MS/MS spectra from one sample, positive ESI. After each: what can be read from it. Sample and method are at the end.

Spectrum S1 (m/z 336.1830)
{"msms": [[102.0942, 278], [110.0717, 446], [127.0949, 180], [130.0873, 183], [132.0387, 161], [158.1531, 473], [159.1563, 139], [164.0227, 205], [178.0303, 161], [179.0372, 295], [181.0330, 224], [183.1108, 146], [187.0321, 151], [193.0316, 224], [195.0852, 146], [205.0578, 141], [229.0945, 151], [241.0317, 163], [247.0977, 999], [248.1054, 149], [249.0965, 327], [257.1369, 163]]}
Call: Tentatively Hydroxychloroquine, CCN(CCO)CCCC(C)Nc1ccnc2cc(Cl)ccc12 (C18H26ClN3O, [M+H]+). Much of the strong signal is not assigned to this ion. Eluted at 2.9 min.

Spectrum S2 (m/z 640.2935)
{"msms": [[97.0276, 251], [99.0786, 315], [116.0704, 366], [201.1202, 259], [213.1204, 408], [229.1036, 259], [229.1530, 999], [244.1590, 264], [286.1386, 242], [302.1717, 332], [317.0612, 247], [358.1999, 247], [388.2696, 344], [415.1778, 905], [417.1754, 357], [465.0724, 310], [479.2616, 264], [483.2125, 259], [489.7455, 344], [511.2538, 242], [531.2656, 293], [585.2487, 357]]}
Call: Neutral losses: C5H7NO3 to 511.2538. By mass alone: 116.0704 C5H10NO2+. Eluted at 3.6 min.

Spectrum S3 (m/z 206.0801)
{"msms": [[91.0580, 99], [103.0533, 91, "C8H7+"], [105.0719, 98], [115.0546, 225, "C9H7+"], [116.0556, 86], [117.0576, 270, "C8H7N+•"], [118.0647, 488, "C8H8N+"], [119.0882, 95], [120.0489, 101], [122.0984, 107], [130.0653, 999, "C9H8N+"], [131.0700, 222], [132.0800, 171, "C9H10N+"], [133.0923, 82], [139.9875, 86], [142.0631, 337], [143.0717, 96], [144.0792, 159, "C10H10N+"], [160.0768, 180], [166.1467, 127], [175.0118, 98], [180.9334, 92]]}
Call: Tentatively Indolelactic acid, O=C(O)C(O)Cc1c[nH]c2ccccc12 (C11H11NO3, [M+H]+). Likely class: Indoles and derivatives. Estimated probability 0.61. Eluted at 3.6 min.
Structure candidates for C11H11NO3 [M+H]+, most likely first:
  Indolelactic acid, O=C(O)C(O)Cc1c[nH]c2ccccc12 (0.61)
  2-hydroxy-3-(1H-indol-6-yl)propanoic acid, O=C(O)C(O)Cc1ccc2cc[nH]c2c1 (0.10)
  2-hydroxy-3-(1H-indol-5-yl)propanoic acid, O=C(O)C(O)Cc1ccc2[nH]ccc2c1 (0.05)
  something else (0.24)

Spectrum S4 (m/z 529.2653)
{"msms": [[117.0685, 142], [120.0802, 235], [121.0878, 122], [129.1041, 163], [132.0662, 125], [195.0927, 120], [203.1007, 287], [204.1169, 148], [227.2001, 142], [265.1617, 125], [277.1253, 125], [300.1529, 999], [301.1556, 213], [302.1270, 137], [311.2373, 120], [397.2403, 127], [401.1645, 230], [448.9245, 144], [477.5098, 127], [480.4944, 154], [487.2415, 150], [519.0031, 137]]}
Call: By mass alone: 120.0802 C8H10N+. Commonly read as 120.0802 (phenylalanine immonium), though other structures fit. Eluted at 4.2 min.

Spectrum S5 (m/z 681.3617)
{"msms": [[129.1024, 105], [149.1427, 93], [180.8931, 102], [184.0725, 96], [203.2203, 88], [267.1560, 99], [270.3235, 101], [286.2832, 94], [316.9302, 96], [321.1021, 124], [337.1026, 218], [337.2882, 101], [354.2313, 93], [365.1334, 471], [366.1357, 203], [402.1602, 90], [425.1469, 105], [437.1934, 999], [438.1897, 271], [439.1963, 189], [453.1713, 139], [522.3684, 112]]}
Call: By mass alone: 129.1024 C6H13N2O+. Eluted at 5.9 min.

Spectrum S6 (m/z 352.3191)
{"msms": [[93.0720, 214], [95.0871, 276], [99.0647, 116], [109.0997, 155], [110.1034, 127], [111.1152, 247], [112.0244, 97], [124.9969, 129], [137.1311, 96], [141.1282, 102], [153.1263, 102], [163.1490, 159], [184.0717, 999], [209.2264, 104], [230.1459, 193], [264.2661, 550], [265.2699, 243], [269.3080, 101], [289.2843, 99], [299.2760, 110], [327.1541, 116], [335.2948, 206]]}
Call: Neutral losses: NH3 to 335.2948. By mass alone: 111.1152 C8H15+. Eluted at 7.8 min.

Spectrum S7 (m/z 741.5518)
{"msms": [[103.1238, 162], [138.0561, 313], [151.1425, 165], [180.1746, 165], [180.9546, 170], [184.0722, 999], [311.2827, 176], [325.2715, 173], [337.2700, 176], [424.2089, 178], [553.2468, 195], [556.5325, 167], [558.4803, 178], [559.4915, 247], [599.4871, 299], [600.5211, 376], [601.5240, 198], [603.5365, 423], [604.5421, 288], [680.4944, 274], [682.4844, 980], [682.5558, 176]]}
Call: Ion formula probably C41H78N2O7P+. This scan alone may not settle the call. Eluted at 8.1 min.

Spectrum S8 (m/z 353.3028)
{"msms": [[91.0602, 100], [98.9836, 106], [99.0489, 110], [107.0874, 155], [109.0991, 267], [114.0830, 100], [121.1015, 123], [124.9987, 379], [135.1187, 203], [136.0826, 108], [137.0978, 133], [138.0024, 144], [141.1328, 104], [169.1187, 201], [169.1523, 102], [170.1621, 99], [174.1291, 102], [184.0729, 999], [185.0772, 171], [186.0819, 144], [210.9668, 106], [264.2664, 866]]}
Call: By mass alone: 121.1015 C9H13+. Eluted at 8.9 min.

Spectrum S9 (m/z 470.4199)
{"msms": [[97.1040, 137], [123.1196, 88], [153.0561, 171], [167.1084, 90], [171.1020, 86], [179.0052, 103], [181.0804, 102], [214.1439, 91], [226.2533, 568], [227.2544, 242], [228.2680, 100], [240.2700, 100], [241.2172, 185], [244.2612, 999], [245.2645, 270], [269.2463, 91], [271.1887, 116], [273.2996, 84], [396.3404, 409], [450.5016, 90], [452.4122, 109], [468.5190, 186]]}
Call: Ion formula probably C28H56NO4+. This scan alone may not settle the call. Eluted at 9.0 min.

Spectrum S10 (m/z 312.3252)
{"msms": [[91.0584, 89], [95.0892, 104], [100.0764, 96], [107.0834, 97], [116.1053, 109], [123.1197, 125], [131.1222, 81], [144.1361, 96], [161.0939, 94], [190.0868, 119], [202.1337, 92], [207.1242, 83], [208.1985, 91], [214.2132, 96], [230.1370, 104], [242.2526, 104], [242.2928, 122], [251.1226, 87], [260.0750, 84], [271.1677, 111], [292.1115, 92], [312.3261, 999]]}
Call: Ion formula probably C20H42NO+. This scan alone may not settle the call. Eluted at 9.0 min.

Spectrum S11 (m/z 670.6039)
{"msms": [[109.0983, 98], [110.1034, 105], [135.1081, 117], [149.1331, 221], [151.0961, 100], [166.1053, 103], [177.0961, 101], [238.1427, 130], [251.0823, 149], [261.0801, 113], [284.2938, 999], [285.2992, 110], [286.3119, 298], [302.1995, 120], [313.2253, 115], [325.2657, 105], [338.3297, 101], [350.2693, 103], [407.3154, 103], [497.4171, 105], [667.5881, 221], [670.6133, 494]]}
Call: Ion formula probably C42H81NNaO3+. Another ion of the same compound would help confirm this. Eluted at 9.5 min.

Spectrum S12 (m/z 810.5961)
{"msms": [[110.0220, 32], [146.9818, 102], [184.0720, 999, "C5H15NO4P+"], [185.0733, 114], [264.2658, 30], [438.4967, 62], [441.2994, 41, "C28H41O4+"], [499.4894, 34], [551.5026, 33], [597.6552, 31], [625.4989, 36], [627.5333, 73, "C41H71O4+"], [726.5458, 32], [750.5923, 52], [751.5169, 68], [808.5747, 53], [810.6030, 120, "C46H85NO8P+ precursor"]]}
Call: Likely the lipid PC 38:4 (C46H84NO8P, [M+H]+). Estimated probability 0.82. Eluted at 9.7 min.

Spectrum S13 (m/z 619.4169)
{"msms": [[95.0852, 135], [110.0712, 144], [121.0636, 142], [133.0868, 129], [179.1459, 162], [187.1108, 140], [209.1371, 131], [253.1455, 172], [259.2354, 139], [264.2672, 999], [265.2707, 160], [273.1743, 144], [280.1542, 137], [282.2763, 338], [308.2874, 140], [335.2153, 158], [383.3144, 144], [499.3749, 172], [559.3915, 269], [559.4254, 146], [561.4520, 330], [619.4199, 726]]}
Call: By mass alone: 95.0852 C7H11+. Eluted at 9.9 min.

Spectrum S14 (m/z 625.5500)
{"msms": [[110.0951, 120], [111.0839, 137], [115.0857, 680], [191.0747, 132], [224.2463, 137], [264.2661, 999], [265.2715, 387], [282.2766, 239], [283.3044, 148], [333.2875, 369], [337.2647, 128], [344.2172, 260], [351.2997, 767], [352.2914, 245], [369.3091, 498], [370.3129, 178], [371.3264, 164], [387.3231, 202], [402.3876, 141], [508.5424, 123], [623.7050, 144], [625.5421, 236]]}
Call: By mass alone: 115.0857 C5H11N2O+. Ranked ion formulas (unconfirmed): C37H73N2O5+, score 0.13. Eluted at 10.0 min.

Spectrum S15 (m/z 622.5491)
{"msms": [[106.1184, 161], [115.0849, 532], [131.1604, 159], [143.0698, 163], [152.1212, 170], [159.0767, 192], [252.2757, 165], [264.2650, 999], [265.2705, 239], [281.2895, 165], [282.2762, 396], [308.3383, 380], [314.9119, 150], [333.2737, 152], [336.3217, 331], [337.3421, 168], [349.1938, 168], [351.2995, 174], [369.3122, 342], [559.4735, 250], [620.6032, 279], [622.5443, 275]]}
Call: Ion formula probably C42H72NO2+. This scan alone may not settle the call. Much of the strong signal is not assigned to this ion. Eluted at 10.5 min.

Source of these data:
Organism or sample type: Homo sapiens
Acquired on: maXis
This injection: material: cystic fibrosis sputum; dose: pH 8; treatment: culture in medium at set pH; clinical group: cystic fibrosis
Study: WinCF pH Experiment Dec 2015
Keywords: Cystic Fibrosis
